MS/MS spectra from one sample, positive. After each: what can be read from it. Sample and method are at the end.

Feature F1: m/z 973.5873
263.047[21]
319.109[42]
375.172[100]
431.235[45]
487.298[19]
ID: Ion formula probably C58H87O8P2+. RT = 5.5 min.
Structure candidates for C29H43O4P [2M+H]+, most likely first: CC(C)(C)c1cc2c(c(C(C)(C)C)c1)OP(=O)(O)Oc1c(cc(C(C)(C)C)cc1C(C)(C)C)C2 0.30; none of these 0.70
Assigned peaks: m/z 263.047 C13H12O4P+; m/z 319.109 C17H20O4P+; m/z 375.172 C21H28O4P+; m/z 431.235 C25H36O4P+

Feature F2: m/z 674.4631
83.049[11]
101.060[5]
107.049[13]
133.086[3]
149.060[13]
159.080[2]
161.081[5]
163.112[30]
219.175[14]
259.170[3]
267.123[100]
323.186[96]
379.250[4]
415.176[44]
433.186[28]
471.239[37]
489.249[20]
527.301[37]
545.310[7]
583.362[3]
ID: [M+NH4]+ of C39H60O8, probably CC(C)(C)c1cc(CCC(=O)OCC(CO)(CO)COC(=O)CCc2cc(C(C)(C)C)c(O)c(C(C)(C)C)c2)cc(C(C)(C)C)c1O. Class: Benzene and substituted derivatives. RT = 5.6 min.
Structure candidates for C39H60O8 [M+NH4]+, most likely first: CC(C)(C)c1cc(CCC(=O)OCC(CO)(CO)COC(=O)CCc2cc(C(C)(C)C)c(O)c(C(C)(C)C)c2)cc(C(C)(C)C)c1O 0.77; none of these 0.23
Assigned peaks: m/z 83.049 C5H7O+; m/z 101.060 C5H9O2+; m/z 107.049 C7H7O+ hydroxybenzyl; m/z 149.060 C9H9O2+; m/z 161.081 C7H13O4+; m/z 163.112 C11H15O+; m/z 219.175 C15H23O+ (*Cc1cc(C(C)(C)C)c(O)c(C(C)(C)C)c1); m/z 267.123 C14H19O5+; m/z 323.186 C18H27O5+; m/z 379.250 C22H35O5+; m/z 433.186 C23H29O8+; m/z 489.249 C27H37O8+; m/z 545.310 C31H45O8+

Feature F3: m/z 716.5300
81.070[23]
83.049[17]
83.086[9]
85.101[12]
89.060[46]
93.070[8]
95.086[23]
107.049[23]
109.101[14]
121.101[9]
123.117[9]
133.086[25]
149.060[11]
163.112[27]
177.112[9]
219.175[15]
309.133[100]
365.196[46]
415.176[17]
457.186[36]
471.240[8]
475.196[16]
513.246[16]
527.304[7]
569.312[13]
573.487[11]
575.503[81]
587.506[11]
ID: By mass alone: 163.112 C11H15O+, 133.086 C6H13O3+, 123.117 C9H15+, 121.101 C9H13+, 109.101 C8H13+, 107.049 C7H7O+, 95.086 C7H11+, 93.070 C7H9+, 89.060 C4H9O2+, 85.101 C6H13+, 83.086 C6H11+, 83.049 C5H7O+, 81.070 C6H9+. Often a marker: 133.086 (polyethylene glycol unit), 89.060 (polyethylene glycol unit); isomers are possible. Ranked ion formulas (unconfirmed): C39H74NO10+ (78% of fragment height). RT = 5.7 min

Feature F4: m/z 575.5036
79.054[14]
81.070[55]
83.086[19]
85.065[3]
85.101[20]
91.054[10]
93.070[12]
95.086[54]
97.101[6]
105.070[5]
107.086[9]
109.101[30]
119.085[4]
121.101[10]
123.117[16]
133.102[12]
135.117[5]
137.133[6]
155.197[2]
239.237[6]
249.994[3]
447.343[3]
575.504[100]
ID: Ion formula probably C37H67O4+. This spectrum alone may not be enough to confirm it. RT = 5.3 min.
Assigned peaks: m/z 79.054 C6H7+; m/z 81.070 C6H9+; m/z 83.086 C6H11+; m/z 85.065 C5H9O+; m/z 85.101 C6H13+; m/z 91.054 C7H7+; m/z 93.070 C7H9+; m/z 95.086 C7H11+; m/z 97.101 C7H13+; m/z 105.070 C8H9+; m/z 107.086 C8H11+; m/z 109.101 C8H13+; m/z 119.085 C9H11+; m/z 121.101 C9H13+; m/z 123.117 C9H15+; m/z 133.102 C10H13+; m/z 135.117 C10H15+; m/z 137.133 C10H17+; m/z 239.237 C16H31O+; m/z 575.504 C37H67O4+ precursor

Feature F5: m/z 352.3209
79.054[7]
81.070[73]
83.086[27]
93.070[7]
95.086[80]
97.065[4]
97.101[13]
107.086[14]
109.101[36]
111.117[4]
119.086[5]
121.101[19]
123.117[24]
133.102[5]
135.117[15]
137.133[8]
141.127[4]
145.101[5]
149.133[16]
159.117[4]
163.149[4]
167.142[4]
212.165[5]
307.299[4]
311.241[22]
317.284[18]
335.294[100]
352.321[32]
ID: Tentatively the lipid FA 22:3 (C22H38O2, [M+NH4]+). RT = 5.6 min.
Assigned peaks: m/z 79.054 C6H7+; m/z 81.070 C6H9+; m/z 83.086 C6H11+; m/z 93.070 C7H9+; m/z 95.086 C7H11+; m/z 97.065 C6H9O+; m/z 97.101 C7H13+; m/z 107.086 C8H11+; m/z 109.101 C8H13+; m/z 111.117 C8H15+; m/z 119.086 C9H11+; m/z 121.101 C9H13+; m/z 123.117 C9H15+; m/z 133.102 C10H13+; m/z 135.117 C10H15+; m/z 137.133 C10H17+; m/z 141.127 C9H17O+; m/z 145.101 C11H13+; m/z 149.133 C11H17+; m/z 159.117 C12H15+; m/z 212.165 C12H22NO2+; m/z 307.299 C21H39O+ (loss of CH3NO); m/z 317.284 C22H37O+ (loss of H2O + NH3); m/z 335.294 C22H39O2+ (loss of NH3); m/z 352.321 C22H42NO2+ precursor

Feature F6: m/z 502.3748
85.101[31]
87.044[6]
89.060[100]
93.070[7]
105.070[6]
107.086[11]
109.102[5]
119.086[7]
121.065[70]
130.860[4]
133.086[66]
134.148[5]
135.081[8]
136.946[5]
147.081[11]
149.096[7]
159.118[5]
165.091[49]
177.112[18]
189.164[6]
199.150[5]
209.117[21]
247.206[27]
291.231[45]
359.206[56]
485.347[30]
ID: [M+NH4]+ of C27H48O7; a weak lead is CCCCCCCCCc1ccc(OCCOCCOCCOCCOCCOCCO)cc1 or something close to it. Class: Benzene and substituted derivatives. RT = 5.4 min.
Structure candidates for C27H48O7 [M+NH4]+, most likely first: CCCCCCC(C)(C)c1ccc(OCCOCCOCCOCCOCCOCCO)cc1 0.21; CCCCCCCCCc1ccc(OCCOCCOCCOCCOCCOCCO)cc1 0.14; none of these 0.65
Assigned peaks: m/z 85.101 C6H13+; m/z 87.044 C4H7O2+; m/z 93.070 C7H9+; m/z 105.070 C8H9+; m/z 107.086 C8H11+; m/z 109.102 C8H13+; m/z 119.086 C9H11+; m/z 121.065 C8H9O+; m/z 135.081 C9H11O+; m/z 147.081 C10H11O+; m/z 149.096 C10H13O+; m/z 159.118 C12H15+; m/z 165.091 C10H13O2+; m/z 189.164 C14H21+; m/z 209.117 C12H17O3+; m/z 247.206 C17H27O+; m/z 359.206 C18H31O7+; m/z 485.347 C27H49O7+ (loss of NH3)

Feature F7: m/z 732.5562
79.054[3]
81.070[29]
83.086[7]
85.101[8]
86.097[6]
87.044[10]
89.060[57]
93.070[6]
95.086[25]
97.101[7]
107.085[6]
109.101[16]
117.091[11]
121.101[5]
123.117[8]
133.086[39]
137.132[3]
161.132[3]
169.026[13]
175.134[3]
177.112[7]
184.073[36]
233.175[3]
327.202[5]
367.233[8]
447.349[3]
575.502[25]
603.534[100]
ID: Ion formula C40H79NO8P+; adduct and structure open. Class: Glycerophospholipids. This scan alone may not settle the call. RT = 5.5 min.
Assigned peaks: m/z 81.070 C6H9+; m/z 83.086 C6H11+; m/z 85.101 C6H13+; m/z 87.044 C4H7O2+; m/z 93.070 C7H9+; m/z 95.086 C7H11+; m/z 97.101 C7H13+; m/z 107.085 C8H11+; m/z 109.101 C8H13+; m/z 117.091 C6H13O2+; m/z 121.101 C9H13+; m/z 123.117 C9H15+; m/z 169.026 C4H10O5P+; m/z 184.073 C5H15NO4P+; m/z 575.502 C37H67O4+; m/z 603.534 C39H71O4+

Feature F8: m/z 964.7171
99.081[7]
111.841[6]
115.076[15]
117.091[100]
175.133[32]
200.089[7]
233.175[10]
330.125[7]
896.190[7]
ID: [M+NH4]+ of C48H98O17, probably CC(O)COC(C)COC(C)COC(C)COC(C)COC(C)COC(C)COC(C)COC(C)COC(C)COC(C)COC(C)COC(C)COC(C)COC(C)COC(C)CO. Class: Organooxygen compounds. RT = 5.4 min.
Structure candidates for C48H98O17 [M+NH4]+, most likely first: CC(O)COC(C)COC(C)COC(C)COC(C)COC(C)COC(C)COC(C)COC(C)COC(C)COC(C)COC(C)COC(C)COC(C)COC(C)COC(C)CO 0.74; none of these 0.26
Assigned peaks: m/z 99.081 C6H11O+; m/z 115.076 C6H11O2+; m/z 117.091 C6H13O2+; m/z 175.133 C9H19O3+; m/z 233.175 C12H25O4+

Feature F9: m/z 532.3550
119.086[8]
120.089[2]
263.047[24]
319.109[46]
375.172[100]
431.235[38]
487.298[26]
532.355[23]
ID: Losses from the precursor: C2H7N to 487.298. By mass alone: 119.086 C9H11+. Ranked ion formulas (unconfirmed): C31H51NO4P+ (96% of fragment height). RT = 5.6 min

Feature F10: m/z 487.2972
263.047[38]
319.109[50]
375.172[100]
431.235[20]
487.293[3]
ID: Tentatively CC(C)(C)c1cc2c(c(C(C)(C)C)c1)OP(=O)(O)Oc1c(cc(C(C)(C)C)cc1C(C)(C)C)C2 (C29H43O4P, [M+H]+). Class: Organic phosphoric acids and derivatives. RT = 5.6 min.
Structure candidates for C29H43O4P [M+H]+, most likely first: CC(C)(C)c1cc2c(c(C(C)(C)C)c1)OP(=O)(O)Oc1c(cc(C(C)(C)C)cc1C(C)(C)C)C2 0.54; CC(C)(C)c1ccc2c(C(C)(C)C)c1Cc1c(C(C)(C)C)ccc(c1C(C)(C)C)OP(=O)(O)O2 0.04; COP1(=O)Oc2c(cc(C(C)(C)C)cc2C(C)(C)C)-c2cc(C(C)(C)C)cc(C(C)(C)C)c2O1 0.04; CC(C)(C)c1cc2c(c(C(C)(C)C)c1)Cc1c(cc(C(C)(C)C)cc1C(C)(C)C)OP(=O)(O)O2 0.04; none of these 0.34
Assigned peaks: m/z 263.047 C13H12O4P+; m/z 319.109 C17H20O4P+; m/z 375.172 C21H28O4P+; m/z 431.235 C25H36O4P+ (loss of C4H8); m/z 487.293 C29H44O4P+ precursor

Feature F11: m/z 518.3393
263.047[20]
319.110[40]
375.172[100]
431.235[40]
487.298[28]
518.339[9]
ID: Losses from the precursor: CH5N to 487.298. Ranked ion formulas (unconfirmed): C30H49NO4P+ (100% of fragment height). RT = 5.6 min

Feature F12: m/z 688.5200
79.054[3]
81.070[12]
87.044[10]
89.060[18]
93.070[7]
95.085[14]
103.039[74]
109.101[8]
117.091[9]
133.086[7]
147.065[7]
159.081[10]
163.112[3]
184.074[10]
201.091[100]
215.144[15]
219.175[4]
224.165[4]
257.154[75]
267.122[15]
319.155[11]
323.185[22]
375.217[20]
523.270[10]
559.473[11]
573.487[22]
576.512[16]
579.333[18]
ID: Ion C34H74NO12+, likely [M+NH4]+ of C34H70O12; structure open. Class: Organooxygen compounds. This scan alone may not settle the call. RT = 5.4 min.
Structure candidates for C34H70O12 [M+NH4]+, most likely first: CCCCCCCCCCCCOCCOCCOCCOCCOCCOCCOCCOCCOCCOCCOCCO 0.41; none of these 0.59
Assigned peaks: m/z 81.070 C6H9+; m/z 87.044 C4H7O2+; m/z 89.060 C4H9O2+; m/z 93.070 C7H9+; m/z 95.085 C7H11+; m/z 103.039 C4H7O3+; m/z 109.101 C8H13+; m/z 117.091 C6H13O2+; m/z 133.086 C6H13O3+; m/z 147.065 C6H11O4+; m/z 159.081 C11H11O+; m/z 201.091 C13H13O2+; m/z 215.144 C15H19O+; m/z 257.154 C17H21O2+; m/z 267.122 C14H19O5+; m/z 319.155 C18H23O5+; m/z 323.185 C18H27O5+; m/z 375.217 C22H31O5+

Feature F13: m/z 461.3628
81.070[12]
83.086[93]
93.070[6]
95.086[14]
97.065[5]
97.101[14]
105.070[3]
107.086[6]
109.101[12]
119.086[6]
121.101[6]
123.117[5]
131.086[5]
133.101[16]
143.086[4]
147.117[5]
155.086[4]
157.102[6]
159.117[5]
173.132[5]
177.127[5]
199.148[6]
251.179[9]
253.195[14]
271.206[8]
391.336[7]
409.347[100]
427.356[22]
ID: Ion formula C29H49O4+; adduct and structure open. Class: Steroids and steroid derivatives. RT = 5.7 min.
Assigned peaks: m/z 81.070 C6H9+; m/z 83.086 C6H11+; m/z 93.070 C7H9+; m/z 95.086 C7H11+; m/z 97.065 C6H9O+; m/z 97.101 C7H13+; m/z 107.086 C8H11+; m/z 109.101 C8H13+; m/z 119.086 C9H11+; m/z 121.101 C9H13+; m/z 123.117 C9H15+; m/z 131.086 C10H11+; m/z 133.101 C10H13+; m/z 147.117 C11H15+; m/z 155.086 C12H11+; m/z 157.102 C12H13+; m/z 159.117 C12H15+; m/z 173.132 C13H17+; m/z 177.127 C12H17O+; m/z 199.148 C15H19+; m/z 251.179 C19H23+; m/z 253.195 C19H25+; m/z 271.206 C19H27O+

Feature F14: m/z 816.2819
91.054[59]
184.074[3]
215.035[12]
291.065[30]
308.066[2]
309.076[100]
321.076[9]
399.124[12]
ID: Ion formula probably C50H42NO10+. RT = 5.3 min.
Structure candidates for C50H38O10 [M+NH4]+, most likely first: O=C(Cc1ccccc1)Oc1c(OC(=O)Cc2ccccc2)c(-c2ccc(O)cc2)c(OC(=O)Cc2ccccc2)c(OC(=O)Cc2ccccc2)c1-c1ccc(O)cc1 0.45; none of these 0.55
Assigned peaks: m/z 91.054 C7H7+; m/z 215.035 C12H7O4+; m/z 291.065 C18H11O4+; m/z 309.076 C18H13O5+; m/z 321.076 C19H13O5+; m/z 399.124 C25H19O5+

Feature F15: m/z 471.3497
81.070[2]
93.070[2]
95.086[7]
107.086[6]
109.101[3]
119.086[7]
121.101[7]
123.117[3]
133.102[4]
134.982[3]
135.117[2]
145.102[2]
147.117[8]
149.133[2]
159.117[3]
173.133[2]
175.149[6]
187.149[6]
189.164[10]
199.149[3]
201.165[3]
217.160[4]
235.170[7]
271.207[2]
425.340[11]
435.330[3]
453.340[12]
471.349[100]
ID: Ion C30H47O4+, likely [M+H]+ of C30H46O4; structure open. Class: Prenol lipids. RT = 5.2 min.
Assigned peaks: m/z 81.070 C6H9+; m/z 93.070 C7H9+; m/z 95.086 C7H11+; m/z 107.086 C8H11+; m/z 109.101 C8H13+; m/z 119.086 C9H11+; m/z 121.101 C9H13+; m/z 123.117 C9H15+; m/z 133.102 C10H13+; m/z 135.117 C10H15+; m/z 145.102 C11H13+; m/z 147.117 C11H15+; m/z 149.133 C11H17+; m/z 159.117 C12H15+; m/z 173.133 C13H17+; m/z 175.149 C13H19+; m/z 187.149 C14H19+; m/z 189.164 C14H21+; m/z 199.149 C15H19+; m/z 201.165 C15H21+; m/z 217.160 C15H21O+; m/z 235.170 C15H23O2+; m/z 271.207 C19H27O+; m/z 425.340 C29H45O2+ (loss of CH2O2); m/z 471.349 C30H47O4+ precursor

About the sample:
Sample origin: Cucumis melo
MS platform: Q Exactive
Sample: material: root; treatment: Pseudomonas 3610
Project: bacterized plants
Keywords: Bacterized plants
